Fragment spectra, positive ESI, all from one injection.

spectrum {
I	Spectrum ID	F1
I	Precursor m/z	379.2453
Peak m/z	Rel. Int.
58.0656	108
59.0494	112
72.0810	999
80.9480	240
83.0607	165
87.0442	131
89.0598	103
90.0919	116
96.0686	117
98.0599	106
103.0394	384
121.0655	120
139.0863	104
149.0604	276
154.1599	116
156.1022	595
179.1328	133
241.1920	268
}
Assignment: Small ions: 156.1022 C8H14NO2+, 154.1599 C10H20N+, 121.0655 C8H9O+, 103.0394 C4H7O3+, 98.0599 C5H8NO+, 90.0919 C4H12NO+, 89.0598 C4H9O2+, 87.0442 C4H7O2+, 83.0607 C4H7N2+, 72.0810 C4H10N+, 59.0494 C3H7O+, 58.0656 C3H8N+. Candidate ion formulas, none certain: C17H35N2O7+, score 0.25. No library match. Eluted at 12.5 min.

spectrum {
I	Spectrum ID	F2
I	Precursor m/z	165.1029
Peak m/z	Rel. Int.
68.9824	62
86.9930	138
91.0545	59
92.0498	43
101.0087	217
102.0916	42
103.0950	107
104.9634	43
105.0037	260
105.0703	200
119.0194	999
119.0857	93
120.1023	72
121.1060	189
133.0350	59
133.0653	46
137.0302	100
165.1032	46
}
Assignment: Ion formula probably C9H13N2O+. A better scan would help confirm this. Eluted at 12.5 min.

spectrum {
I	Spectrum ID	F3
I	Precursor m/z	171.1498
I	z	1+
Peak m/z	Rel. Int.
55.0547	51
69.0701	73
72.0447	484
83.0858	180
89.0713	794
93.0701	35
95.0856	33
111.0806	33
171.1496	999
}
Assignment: [M+H]+ of C9H18N2O; best candidate, uncertain: 3-Cyclohexyl-1,1-dimethylurea, CN(C)C(=O)NC1CCCCC1. Confidence 0.64. Eluted at 12.5 min.
Peaks: m/z 55.0547 C4H7+; m/z 69.0701 C5H9+; m/z 72.0447 C3H6NO+ (C6H13N lost); m/z 83.0858 C6H11+ (C3H8N2O lost); m/z 89.0713 C3H9N2O+ (C6H10 lost); m/z 93.0701 C7H9+ (C2H10N2O lost); m/z 95.0856 C7H11+ (C2H8N2O lost); m/z 111.0806 C7H11O+ (C2H8N2 lost); m/z 171.1496 C9H19N2O+ precursor
Possible structures for C9H18N2O [M+H]+ (probability): 3-Cyclohexyl-1,1-dimethylurea, CN(C)C(=O)NC1CCCCC1: 0.64; something else: 0.36

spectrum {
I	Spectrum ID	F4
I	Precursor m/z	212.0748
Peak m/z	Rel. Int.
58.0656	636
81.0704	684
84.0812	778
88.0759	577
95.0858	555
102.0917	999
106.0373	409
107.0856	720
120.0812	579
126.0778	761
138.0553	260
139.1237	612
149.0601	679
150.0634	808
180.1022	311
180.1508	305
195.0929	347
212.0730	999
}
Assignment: Small ions: 138.0553 C7H8NO2+, 120.0812 C8H10N+, 107.0856 C8H11+, 95.0858 C7H11+, 88.0759 C4H10NO+, 84.0812 C5H10N+, 81.0704 C6H9+, 58.0656 C3H8N+. Possible markers: 120.0812 (phenylalanine immonium), 84.0812 (lysine or pipecolate immonium). Formula: undetermined. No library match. Eluted at 12.5 min.

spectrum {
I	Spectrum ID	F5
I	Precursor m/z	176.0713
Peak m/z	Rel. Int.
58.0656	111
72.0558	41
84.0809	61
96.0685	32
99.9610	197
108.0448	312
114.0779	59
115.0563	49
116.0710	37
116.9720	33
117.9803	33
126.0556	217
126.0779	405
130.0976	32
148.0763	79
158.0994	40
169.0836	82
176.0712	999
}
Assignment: Ion formula probably C10H10NO2+. Eluted at 12.5 min.

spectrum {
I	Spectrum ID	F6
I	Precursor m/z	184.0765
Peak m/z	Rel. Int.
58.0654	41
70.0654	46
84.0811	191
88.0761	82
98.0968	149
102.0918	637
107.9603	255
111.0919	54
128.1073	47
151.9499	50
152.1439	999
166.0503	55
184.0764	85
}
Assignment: Small ions: 111.0919 C6H11N2+, 88.0761 C4H10NO+. Formula: undetermined. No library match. Eluted at 12.5 min.

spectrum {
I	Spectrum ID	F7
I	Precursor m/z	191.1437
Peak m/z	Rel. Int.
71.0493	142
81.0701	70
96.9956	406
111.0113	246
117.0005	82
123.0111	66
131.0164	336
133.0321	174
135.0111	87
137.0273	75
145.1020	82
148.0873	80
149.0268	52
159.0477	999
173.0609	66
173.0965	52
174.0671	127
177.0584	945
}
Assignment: Ion formula probably C13H19O+. Some main peaks are unassigned, so the spectrum may be mixed. Eluted at 12.5 min.

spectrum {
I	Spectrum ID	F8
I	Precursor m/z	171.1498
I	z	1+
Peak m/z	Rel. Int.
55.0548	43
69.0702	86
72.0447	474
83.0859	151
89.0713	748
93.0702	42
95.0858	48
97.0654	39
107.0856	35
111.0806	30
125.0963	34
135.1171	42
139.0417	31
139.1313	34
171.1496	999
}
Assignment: [M+H]+ of C9H18N2O; best candidate, uncertain: 3-Cyclohexyl-1,1-dimethylurea, CN(C)C(=O)NC1CCCCC1. Confidence 0.60. Eluted at 12.5 min.
Peaks: m/z 55.0548 C4H7+; m/z 69.0702 C5H9+; m/z 72.0447 C3H6NO+ (C6H13N lost); m/z 83.0859 C6H11+ (C3H8N2O lost); m/z 89.0713 C3H9N2O+ (C6H10 lost); m/z 93.0702 C7H9+ (C2H10N2O lost); m/z 95.0858 C7H11+ (C2H8N2O lost); m/z 97.0654 C6H9O+ (C3H10N2 lost); m/z 107.0856 C8H11+ (CH8N2O lost); m/z 111.0806 C7H11O+ (C2H8N2 lost); m/z 125.0963 C8H13O+ (CH6N2 lost); m/z 171.1496 C9H19N2O+ precursor
Possible structures for C9H18N2O [M+H]+ (probability): 3-Cyclohexyl-1,1-dimethylurea, CN(C)C(=O)NC1CCCCC1: 0.60; something else: 0.40

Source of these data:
Mass spectrometer: Q Exactive
Preparation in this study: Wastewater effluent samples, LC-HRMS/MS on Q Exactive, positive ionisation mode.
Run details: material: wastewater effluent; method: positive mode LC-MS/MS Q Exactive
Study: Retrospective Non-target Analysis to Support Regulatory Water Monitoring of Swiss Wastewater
